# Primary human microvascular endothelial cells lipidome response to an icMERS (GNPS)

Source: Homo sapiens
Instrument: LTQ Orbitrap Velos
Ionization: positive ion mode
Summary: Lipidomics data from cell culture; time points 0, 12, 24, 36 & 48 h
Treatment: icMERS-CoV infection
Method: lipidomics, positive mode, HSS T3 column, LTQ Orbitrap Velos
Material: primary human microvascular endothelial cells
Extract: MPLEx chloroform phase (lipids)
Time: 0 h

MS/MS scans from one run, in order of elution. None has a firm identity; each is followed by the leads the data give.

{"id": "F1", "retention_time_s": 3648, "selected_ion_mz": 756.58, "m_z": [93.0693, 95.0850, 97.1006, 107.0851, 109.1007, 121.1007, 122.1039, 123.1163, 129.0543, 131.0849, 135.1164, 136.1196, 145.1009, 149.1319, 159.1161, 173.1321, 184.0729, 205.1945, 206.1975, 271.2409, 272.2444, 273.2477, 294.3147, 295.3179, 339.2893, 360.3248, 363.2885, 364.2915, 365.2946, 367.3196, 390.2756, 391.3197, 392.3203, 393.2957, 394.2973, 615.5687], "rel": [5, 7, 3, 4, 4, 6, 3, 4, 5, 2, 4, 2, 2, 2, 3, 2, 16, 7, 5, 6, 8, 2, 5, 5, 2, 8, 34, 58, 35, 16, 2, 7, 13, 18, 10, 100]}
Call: Small ions: 121.1007 C9H13+, 95.0850 C7H11+.

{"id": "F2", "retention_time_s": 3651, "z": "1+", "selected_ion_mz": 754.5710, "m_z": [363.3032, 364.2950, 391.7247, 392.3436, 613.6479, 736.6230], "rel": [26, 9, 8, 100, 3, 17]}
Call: No confident match or formula.

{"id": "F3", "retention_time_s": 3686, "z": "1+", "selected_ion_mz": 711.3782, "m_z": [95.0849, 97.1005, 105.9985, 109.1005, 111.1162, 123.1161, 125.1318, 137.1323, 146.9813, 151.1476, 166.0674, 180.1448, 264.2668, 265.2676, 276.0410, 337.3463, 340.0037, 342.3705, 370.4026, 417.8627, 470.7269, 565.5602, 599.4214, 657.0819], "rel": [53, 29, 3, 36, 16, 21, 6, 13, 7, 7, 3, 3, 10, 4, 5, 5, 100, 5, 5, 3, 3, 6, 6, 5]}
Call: Small ions: 151.1476 C11H19+, 137.1323 C10H17+, 125.1318 C9H17+, 123.1161 C9H15+, 111.1162 C8H15+, 109.1005 C8H13+, 97.1005 C7H13+, 95.0849 C7H11+.

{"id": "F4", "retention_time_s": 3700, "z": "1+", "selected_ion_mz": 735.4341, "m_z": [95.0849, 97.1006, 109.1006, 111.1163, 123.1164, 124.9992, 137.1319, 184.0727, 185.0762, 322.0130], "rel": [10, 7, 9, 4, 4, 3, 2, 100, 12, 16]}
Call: Small ions: 109.1006 C8H13+, 97.1006 C7H13+, 95.0849 C7H11+.

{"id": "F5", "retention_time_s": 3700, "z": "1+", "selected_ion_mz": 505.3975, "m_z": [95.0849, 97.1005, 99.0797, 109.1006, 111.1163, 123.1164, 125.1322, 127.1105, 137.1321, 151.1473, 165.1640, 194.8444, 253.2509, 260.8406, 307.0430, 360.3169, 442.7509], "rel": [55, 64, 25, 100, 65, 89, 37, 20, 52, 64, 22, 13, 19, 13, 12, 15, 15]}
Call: Small ions: 151.1473 C11H19+, 137.1321 C10H17+, 125.1322 C9H17+, 123.1164 C9H15+, 111.1163 C8H15+, 109.1006 C8H13+, 97.1005 C7H13+, 95.0849 C7H11+.

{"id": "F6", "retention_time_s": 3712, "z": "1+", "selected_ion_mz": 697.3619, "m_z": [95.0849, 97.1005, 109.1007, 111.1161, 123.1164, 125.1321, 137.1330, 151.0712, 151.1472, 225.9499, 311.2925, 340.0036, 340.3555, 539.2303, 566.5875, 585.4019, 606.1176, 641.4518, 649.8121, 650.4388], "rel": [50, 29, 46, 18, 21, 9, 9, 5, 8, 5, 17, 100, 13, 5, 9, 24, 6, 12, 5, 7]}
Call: Small ions: 151.1472 C11H19+, 125.1321 C9H17+, 123.1164 C9H15+, 111.1161 C8H15+, 109.1007 C8H13+, 97.1005 C7H13+, 95.0849 C7H11+.

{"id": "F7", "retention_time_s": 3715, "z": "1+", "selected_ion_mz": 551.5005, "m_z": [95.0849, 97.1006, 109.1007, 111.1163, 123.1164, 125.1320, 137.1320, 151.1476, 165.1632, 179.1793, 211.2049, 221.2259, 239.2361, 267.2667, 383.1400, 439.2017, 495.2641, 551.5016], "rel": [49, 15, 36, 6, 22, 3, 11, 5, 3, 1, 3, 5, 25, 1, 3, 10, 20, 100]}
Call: Small ions: 165.1632 C12H21+, 151.1476 C11H19+, 137.1320 C10H17+, 125.1320 C9H17+, 123.1164 C9H15+, 111.1163 C8H15+, 109.1007 C8H13+, 97.1006 C7H13+, 95.0849 C7H11+.

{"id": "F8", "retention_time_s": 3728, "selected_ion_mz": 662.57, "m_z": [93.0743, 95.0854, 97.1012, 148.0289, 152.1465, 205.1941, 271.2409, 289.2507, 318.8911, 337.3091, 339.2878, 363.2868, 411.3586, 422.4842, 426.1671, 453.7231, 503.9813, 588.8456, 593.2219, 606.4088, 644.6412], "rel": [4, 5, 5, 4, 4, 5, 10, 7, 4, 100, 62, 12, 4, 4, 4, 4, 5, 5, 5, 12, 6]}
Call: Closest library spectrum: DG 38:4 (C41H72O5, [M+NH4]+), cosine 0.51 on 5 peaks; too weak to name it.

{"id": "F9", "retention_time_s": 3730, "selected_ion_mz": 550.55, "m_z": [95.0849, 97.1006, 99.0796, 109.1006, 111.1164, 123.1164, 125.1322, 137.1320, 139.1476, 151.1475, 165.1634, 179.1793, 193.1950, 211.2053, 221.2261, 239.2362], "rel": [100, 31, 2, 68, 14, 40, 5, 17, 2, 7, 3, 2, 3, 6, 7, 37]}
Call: Small ions: 151.1475 C11H19+, 137.1320 C10H17+, 123.1164 C9H15+, 111.1164 C8H15+, 109.1006 C8H13+, 97.1006 C7H13+, 95.0849 C7H11+.

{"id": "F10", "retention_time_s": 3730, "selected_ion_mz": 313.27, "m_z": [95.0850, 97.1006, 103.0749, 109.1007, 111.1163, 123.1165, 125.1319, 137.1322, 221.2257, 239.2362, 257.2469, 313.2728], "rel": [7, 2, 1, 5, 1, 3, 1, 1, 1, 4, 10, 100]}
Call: Small ions: 111.1163 C8H15+, 109.1007 C8H13+, 103.0749 C5H11O2+, 97.1006 C7H13+, 95.0850 C7H11+.

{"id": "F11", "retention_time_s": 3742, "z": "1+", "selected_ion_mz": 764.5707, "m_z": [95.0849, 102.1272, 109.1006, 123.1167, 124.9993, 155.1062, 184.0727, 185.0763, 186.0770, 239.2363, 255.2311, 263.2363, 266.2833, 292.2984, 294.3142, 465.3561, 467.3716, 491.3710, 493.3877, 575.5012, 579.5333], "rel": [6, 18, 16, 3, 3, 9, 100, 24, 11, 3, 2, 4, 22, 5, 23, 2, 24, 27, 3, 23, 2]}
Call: Small ions: 155.1062 C9H15O2+, 109.1006 C8H13+, 102.1272 C6H16N+, 95.0849 C7H11+.

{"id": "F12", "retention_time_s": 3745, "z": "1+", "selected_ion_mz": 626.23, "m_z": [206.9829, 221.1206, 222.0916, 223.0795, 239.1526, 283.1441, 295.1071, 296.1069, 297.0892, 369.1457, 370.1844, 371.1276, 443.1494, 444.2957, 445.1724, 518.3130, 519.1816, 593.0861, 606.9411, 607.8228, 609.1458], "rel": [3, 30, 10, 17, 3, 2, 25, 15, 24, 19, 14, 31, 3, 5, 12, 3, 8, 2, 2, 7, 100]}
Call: Likely siloxane background ion. A better scan would help confirm this.

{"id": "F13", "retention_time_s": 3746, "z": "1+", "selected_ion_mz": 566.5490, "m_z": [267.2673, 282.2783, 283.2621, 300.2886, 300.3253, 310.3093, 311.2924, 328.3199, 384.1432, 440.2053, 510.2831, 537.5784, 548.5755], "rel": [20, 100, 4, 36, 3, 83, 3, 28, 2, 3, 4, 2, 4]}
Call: Not annotated.

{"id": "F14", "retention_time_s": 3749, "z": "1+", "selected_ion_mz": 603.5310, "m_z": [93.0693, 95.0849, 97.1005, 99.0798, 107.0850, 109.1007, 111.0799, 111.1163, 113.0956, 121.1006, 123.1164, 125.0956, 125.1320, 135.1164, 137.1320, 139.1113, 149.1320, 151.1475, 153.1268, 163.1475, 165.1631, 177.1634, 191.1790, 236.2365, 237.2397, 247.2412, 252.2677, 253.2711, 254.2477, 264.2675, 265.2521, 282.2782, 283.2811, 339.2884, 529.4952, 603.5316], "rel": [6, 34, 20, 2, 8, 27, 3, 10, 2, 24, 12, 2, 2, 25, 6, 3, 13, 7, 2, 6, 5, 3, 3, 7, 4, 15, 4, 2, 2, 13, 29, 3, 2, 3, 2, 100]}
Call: Small ions: 165.1631 C12H21+, 163.1475 C12H19+, 153.1268 C10H17O+, 151.1475 C11H19+, 149.1320 C11H17+, 139.1113 C9H15O+, 137.1320 C10H17+, 135.1164 C10H15+, 125.1320 C9H17+, 125.0956 C8H13O+, 123.1164 C9H15+, 121.1006 C9H13+, 111.1163 C8H15+, 109.1007 C8H13+, 107.0850 C8H11+, 97.1005 C7H13+, 95.0849 C7H11+, 93.0693 C7H9+.

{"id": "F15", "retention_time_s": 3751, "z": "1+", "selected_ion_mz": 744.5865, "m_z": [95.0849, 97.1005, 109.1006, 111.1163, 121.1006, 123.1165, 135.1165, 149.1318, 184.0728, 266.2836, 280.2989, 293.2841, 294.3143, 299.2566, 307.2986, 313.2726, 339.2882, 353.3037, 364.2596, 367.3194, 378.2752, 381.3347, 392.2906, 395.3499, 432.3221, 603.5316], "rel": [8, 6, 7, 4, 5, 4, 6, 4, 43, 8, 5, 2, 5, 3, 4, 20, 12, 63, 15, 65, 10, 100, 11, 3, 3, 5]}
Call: Small ions: 135.1165 C10H15+, 121.1006 C9H13+, 109.1006 C8H13+, 97.1005 C7H13+, 95.0849 C7H11+.
